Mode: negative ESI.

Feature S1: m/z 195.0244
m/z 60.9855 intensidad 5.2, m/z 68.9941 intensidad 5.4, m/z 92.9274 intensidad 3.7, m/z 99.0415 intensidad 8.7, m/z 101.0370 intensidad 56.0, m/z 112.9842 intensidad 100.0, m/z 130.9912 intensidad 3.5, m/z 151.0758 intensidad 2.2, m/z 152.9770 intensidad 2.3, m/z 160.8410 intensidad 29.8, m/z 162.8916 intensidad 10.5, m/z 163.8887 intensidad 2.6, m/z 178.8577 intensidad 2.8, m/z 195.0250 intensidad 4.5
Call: Reads as inorganic or metal-containing ion. (p = 0.80). Eluted at 2257 s. Energy setting: 21.5.

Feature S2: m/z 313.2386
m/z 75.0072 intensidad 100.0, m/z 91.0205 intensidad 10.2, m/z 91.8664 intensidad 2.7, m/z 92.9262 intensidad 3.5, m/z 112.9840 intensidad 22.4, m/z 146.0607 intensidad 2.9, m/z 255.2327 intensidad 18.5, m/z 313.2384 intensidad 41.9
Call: Ion C18H33O4-, likely [M-H]- of C18H34O4; structure open. Much of the strong signal is not assigned to this ion. Eluted at 2257 s. Energy setting: 21.5.

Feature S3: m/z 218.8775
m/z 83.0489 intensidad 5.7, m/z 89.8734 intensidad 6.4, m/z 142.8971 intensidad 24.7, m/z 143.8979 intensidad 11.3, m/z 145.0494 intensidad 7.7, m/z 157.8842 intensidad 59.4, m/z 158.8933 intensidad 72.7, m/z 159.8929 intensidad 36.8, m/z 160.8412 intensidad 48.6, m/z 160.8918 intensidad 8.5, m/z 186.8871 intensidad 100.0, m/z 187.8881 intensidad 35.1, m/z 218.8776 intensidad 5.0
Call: Reads as inorganic or metal-containing ion. (p = 0.80). Eluted at 2257 s. Energy setting: 21.5.

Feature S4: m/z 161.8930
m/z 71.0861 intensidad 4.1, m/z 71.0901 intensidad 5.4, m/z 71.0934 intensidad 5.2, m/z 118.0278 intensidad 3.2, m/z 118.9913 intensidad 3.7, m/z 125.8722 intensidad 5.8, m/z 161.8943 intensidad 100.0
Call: Reads as inorganic or metal-containing ion. This scan alone may not settle the call. (p = 0.78) The spectrum may be mixed. Eluted at 2257 s. Energy setting: 21.5.

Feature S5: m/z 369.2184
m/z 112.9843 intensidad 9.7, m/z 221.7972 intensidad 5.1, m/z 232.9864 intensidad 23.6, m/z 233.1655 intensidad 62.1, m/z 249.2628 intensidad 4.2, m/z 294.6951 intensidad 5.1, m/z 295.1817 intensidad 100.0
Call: Formula candidates: C22H29N2O3- (55% of fragment height). The first would be C22H30N2O3 as [M-H]-. Under C22H29N2O3-: fragments: 295.1817 C19H23N2O-, 233.1655 C14H21N2O-. Eluted at 2258 s. Energy setting: 21.5.

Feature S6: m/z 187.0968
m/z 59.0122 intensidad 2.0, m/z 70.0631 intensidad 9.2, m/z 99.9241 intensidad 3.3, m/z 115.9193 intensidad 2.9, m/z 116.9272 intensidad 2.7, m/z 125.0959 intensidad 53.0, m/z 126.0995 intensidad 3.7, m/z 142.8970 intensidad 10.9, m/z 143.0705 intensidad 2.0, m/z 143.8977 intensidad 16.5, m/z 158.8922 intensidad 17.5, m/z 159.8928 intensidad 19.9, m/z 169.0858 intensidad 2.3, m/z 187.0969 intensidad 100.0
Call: Reads as inorganic or metal-containing ion. This scan alone may not settle the call. (p = 0.78). Eluted at 2258 s. Energy setting: 21.5.

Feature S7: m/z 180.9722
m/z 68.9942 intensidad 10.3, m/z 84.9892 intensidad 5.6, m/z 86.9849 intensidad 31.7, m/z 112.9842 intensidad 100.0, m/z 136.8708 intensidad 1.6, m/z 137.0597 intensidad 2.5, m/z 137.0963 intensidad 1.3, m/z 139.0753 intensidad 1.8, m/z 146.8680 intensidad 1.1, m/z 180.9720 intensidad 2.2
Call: Reads as inorganic or metal-containing ion. (p = 0.80). Eluted at 2259 s. Energy setting: 21.5.

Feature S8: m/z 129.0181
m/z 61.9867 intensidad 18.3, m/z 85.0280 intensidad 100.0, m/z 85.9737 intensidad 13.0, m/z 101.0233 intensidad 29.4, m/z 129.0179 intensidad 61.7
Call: Reads as inorganic or metal-containing ion. This scan alone may not settle the call. (p = 0.78) The spectrum may be mixed. Eluted at 2260 s. Energy setting: 21.5.

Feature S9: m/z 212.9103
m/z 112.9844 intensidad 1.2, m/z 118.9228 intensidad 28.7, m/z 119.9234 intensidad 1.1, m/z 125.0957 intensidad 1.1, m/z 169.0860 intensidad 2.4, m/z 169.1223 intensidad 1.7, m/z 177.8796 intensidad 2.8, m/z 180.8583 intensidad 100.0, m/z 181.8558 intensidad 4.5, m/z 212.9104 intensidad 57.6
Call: Reads as inorganic or metal-containing ion. (p = 0.80) The spectrum may be mixed. Eluted at 2260 s. Energy setting: 21.5.

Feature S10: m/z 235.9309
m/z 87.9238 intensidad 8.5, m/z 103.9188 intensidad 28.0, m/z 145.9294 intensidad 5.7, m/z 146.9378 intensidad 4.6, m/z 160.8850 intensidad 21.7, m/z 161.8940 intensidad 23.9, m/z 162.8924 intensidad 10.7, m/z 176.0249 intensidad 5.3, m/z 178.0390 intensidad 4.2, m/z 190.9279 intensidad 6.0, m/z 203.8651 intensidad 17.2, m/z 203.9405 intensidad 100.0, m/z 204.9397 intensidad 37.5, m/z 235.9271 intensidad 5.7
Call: Reads as inorganic or metal-containing ion. (p = 0.80) The spectrum may be mixed. Eluted at 2260 s. Energy setting: 21.5.

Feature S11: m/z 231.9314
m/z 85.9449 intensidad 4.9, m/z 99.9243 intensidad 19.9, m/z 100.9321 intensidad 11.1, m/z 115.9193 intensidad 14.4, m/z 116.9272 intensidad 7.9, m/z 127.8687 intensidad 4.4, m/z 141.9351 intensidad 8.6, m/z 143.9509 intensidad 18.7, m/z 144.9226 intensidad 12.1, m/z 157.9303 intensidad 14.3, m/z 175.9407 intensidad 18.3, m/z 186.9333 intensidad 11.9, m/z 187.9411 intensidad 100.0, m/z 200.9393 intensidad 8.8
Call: Reads as inorganic or metal-containing ion. (p = 0.80). Eluted at 2261 s. Energy setting: 21.5.

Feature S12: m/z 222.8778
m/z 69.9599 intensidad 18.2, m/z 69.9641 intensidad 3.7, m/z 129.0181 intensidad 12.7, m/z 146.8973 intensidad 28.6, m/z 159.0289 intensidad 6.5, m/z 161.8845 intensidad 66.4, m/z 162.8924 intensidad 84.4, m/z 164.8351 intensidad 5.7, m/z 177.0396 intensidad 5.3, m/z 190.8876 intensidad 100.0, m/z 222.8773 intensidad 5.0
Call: Reads as inorganic or metal-containing ion. (p = 0.80). Eluted at 2262 s. Energy setting: 21.5.

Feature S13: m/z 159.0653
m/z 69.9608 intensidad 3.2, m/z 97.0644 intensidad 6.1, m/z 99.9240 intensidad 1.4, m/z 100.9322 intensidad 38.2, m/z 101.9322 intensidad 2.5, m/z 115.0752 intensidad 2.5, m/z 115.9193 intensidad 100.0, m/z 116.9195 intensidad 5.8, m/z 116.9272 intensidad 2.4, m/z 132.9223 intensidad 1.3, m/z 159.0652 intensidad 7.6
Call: Reads as inorganic or metal-containing ion. (p = 0.80) The spectrum may be mixed. Eluted at 2262 s. Energy setting: 21.5.

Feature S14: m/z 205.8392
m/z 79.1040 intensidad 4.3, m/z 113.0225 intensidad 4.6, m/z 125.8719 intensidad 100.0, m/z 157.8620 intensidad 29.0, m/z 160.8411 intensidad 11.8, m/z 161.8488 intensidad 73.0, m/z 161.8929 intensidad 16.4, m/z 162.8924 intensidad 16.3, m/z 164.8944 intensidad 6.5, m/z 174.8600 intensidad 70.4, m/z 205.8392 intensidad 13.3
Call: Reads as inorganic or metal-containing ion. (p = 0.80). Eluted at 2262 s. Energy setting: 21.5.

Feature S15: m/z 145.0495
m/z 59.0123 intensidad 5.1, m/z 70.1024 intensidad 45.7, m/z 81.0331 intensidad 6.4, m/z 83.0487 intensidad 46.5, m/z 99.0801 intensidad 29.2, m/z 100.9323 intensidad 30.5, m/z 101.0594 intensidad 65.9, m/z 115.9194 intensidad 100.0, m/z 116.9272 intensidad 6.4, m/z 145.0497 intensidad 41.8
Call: Reads as inorganic or metal-containing ion. This scan alone may not settle the call. (p = 0.78) The spectrum may be mixed. Eluted at 2263 s. Energy setting: 21.5.

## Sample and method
Organism: Solanum lycopersicum
MS platform: Thermo Q Exactive Plus Orbitrap
This injection: material: roots; extract: isopropanol/chloroform/methanol lipid extraction; method: C30 reversed phase, negative mode; treatment: control (no waterlogging); strain: Moneymaker
Title: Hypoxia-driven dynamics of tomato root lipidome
